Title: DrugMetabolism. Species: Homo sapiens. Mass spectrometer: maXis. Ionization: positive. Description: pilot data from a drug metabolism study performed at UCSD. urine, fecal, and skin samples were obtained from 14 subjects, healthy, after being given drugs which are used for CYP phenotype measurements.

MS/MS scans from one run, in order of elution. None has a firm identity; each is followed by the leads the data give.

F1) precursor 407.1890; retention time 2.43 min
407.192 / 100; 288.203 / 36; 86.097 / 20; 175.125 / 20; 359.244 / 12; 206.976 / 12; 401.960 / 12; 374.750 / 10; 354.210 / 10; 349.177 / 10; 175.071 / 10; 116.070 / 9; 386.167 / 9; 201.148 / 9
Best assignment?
Small ions: 116.070 C5H10NO2+, 86.097 C5H12N+. Commonly read as 86.097 (leucine or isoleucine immonium), though other structures fit.

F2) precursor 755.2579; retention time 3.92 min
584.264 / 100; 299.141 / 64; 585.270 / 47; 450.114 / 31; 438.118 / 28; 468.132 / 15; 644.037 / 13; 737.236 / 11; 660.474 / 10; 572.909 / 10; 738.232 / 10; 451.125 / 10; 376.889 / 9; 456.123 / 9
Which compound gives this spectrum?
Tentative formulas, best first: C39H39N4O12+ 0.09.

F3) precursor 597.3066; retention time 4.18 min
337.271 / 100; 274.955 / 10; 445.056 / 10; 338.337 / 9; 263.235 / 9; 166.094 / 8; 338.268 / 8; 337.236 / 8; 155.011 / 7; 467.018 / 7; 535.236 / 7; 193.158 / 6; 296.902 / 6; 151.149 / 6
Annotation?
Tentatively the lipid LPI 18:2 (C27H49O12P, [M+H]+). This scan alone may not settle the call.
Annotated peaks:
151.149: C11H19+
193.158: C13H21O+
263.235: C18H31O+
337.236: C20H33O4+
337.271: C21H37O3+

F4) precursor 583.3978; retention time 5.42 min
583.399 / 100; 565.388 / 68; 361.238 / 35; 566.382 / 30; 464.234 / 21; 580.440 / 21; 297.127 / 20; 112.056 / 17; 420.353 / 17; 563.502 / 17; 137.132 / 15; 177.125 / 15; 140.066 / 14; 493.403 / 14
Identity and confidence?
Tentative composition C34H56NaO6+. This ion alone may not settle the call.

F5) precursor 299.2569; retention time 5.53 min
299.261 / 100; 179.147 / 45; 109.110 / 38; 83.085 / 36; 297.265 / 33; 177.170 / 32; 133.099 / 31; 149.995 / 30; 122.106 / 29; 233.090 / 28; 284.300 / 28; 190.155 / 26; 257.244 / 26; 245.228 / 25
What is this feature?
Tentative composition C18H35O3+. This ion alone may not settle the call.
